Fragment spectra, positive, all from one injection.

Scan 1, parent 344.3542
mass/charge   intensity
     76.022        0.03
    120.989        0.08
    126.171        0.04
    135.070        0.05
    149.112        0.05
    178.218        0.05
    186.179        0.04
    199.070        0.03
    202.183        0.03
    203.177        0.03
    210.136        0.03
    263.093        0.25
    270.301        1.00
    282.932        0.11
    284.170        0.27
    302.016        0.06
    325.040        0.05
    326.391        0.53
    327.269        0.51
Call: Ion formula probably C21H46NO2+. This scan alone may not settle the call. Some main peaks are unassigned, so the spectrum may be mixed. tR 606 s.

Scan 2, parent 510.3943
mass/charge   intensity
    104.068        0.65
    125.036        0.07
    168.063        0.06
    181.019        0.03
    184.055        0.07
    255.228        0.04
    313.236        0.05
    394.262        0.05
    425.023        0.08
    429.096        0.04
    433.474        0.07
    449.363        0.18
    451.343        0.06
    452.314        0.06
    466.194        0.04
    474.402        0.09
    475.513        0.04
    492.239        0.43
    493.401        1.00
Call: Ion formula probably C26H57NO6P+. Some main peaks are unassigned, so the spectrum may be mixed. tR 610 s.

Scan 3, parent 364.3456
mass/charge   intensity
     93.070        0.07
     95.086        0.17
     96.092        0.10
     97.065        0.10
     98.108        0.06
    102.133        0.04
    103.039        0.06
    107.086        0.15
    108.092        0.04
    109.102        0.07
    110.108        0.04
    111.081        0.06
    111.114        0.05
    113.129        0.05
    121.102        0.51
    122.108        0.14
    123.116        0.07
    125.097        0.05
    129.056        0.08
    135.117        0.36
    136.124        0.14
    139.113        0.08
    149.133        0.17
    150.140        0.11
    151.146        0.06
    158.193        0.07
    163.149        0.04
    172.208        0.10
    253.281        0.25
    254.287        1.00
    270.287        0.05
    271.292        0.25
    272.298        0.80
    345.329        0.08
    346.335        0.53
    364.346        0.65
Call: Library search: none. No confident formula. Precursor loses H2O to 346.335. Low-mass fragments fit 149.133 C11H17+, 139.113 C9H15O+, 135.117 C10H15+, 129.056 C6H9O3+, 121.102 C9H13+, 111.081 C7H11O+, 109.102 C8H13+, 107.086 C8H11+, 103.039 C4H7O3+, 97.065 C6H9O+, 95.086 C7H11+, 93.070 C7H9+. tR 601 s.

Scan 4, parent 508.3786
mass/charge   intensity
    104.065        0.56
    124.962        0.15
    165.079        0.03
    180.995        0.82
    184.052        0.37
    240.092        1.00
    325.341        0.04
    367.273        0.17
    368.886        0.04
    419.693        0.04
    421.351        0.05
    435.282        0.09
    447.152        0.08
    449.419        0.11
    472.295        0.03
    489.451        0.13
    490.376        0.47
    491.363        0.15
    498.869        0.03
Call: Ion formula probably C26H55NO6P+. tR 596 s.

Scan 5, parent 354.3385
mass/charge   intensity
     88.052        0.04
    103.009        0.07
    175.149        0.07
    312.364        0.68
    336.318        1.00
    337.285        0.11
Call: Ion formula probably C22H44NO2+. Some main peaks are unassigned, so the spectrum may be mixed. tR 599 s.

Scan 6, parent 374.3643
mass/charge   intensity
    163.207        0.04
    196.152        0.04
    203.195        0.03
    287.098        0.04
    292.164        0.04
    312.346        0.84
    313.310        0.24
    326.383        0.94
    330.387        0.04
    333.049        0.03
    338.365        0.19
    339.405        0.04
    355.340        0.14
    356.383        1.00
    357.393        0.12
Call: Ion formula probably C22H48NO3+. This scan alone may not settle the call. Some main peaks are unassigned, so the spectrum may be mixed. tR 594 s.

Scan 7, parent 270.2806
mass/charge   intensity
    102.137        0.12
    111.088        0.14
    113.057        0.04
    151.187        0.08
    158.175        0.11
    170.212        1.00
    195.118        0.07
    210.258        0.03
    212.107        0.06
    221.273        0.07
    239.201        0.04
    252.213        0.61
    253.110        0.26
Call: Ion formula probably C17H36NO+. This scan alone may not settle the call. Some main peaks are unassigned, so the spectrum may be mixed. tR 591 s.

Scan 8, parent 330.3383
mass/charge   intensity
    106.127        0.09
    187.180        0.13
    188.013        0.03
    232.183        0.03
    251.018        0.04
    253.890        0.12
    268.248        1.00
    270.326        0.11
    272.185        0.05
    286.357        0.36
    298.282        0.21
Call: Ion formula probably C20H44NO2+. Some main peaks are unassigned, so the spectrum may be mixed. tR 598 s.

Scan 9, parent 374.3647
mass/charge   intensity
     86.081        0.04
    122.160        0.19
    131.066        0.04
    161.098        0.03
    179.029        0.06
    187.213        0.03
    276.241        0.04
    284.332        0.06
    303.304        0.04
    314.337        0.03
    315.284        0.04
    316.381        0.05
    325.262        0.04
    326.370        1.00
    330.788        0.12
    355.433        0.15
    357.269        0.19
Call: Ion formula probably C22H48NO3+. This scan alone may not settle the call. Some main peaks are unassigned, so the spectrum may be mixed. tR 621 s.

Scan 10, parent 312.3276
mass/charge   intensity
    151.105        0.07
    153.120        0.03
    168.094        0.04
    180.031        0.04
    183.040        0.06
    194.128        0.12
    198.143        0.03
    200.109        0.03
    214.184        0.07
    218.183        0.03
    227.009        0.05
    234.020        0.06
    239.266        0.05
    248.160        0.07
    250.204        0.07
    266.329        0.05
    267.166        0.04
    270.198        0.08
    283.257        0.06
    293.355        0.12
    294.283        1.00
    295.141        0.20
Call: Ion formula probably C20H42NO+. This scan alone may not settle the call. Some main peaks are unassigned, so the spectrum may be mixed. tR 603 s.

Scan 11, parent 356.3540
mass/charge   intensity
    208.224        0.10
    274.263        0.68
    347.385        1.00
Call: The ion is C22H46NO2+. tR 598 s.

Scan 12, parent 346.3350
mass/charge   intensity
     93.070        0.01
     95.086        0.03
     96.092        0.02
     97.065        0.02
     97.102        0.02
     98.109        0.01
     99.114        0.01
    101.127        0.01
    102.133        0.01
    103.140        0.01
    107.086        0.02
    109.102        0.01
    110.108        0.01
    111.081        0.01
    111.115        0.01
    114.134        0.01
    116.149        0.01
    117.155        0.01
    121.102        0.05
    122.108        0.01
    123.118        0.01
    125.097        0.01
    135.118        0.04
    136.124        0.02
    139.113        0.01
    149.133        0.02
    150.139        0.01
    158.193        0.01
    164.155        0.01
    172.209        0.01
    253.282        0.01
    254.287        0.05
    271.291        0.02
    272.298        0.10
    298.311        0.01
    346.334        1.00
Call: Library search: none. No confident formula. Low-mass fragments fit 139.113 C9H15O+, 135.118 C10H15+, 125.097 C8H13O+, 123.118 C9H15+, 121.102 C9H13+, 111.081 C7H11O+, 109.102 C8H13+, 107.086 C8H11+, 97.065 C6H9O+, 95.086 C7H11+, 93.070 C7H9+. tR 602 s.

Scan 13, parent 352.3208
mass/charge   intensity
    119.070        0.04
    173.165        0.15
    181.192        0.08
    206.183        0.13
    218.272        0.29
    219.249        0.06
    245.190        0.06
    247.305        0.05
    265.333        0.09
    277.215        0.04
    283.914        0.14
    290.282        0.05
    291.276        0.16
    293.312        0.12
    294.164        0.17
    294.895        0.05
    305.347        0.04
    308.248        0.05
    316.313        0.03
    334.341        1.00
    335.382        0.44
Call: The ion is C20H43NNaO2+. Another ion of the same compound would help confirm this. Some main peaks are unassigned, so the spectrum may be mixed. tR 607 s.

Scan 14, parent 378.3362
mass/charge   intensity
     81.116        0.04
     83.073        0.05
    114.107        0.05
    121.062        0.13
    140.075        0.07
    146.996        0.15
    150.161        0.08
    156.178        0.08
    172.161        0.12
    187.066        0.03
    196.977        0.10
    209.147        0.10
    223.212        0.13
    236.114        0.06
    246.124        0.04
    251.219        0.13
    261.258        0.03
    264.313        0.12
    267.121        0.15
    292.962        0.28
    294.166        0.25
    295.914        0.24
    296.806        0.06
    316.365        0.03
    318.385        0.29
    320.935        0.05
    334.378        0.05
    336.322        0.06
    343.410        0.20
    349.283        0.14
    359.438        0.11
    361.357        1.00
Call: The ion is C22H45NNaO2+. Another ion of the same compound would help confirm this. Some main peaks are unassigned, so the spectrum may be mixed. tR 605 s.

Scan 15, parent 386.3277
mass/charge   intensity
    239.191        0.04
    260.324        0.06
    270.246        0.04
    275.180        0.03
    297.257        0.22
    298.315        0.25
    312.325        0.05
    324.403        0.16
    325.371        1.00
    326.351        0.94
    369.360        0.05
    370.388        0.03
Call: The ion is C22H44NO4+. This scan alone may not settle the call. Some main peaks are unassigned, so the spectrum may be mixed. tR 600 s.

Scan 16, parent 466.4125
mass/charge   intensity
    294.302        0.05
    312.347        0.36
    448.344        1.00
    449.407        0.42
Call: The ion is C25H56NO6+. This scan alone may not settle the call. Some main peaks are unassigned, so the spectrum may be mixed. tR 616 s.

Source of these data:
Organism: Homo sapiens
MS platform: LTQ Orbitrap Velos
This injection: strain: HEK293T; time: 48 h; treatment: viral protein ORF3a plasmid; material: cells
Data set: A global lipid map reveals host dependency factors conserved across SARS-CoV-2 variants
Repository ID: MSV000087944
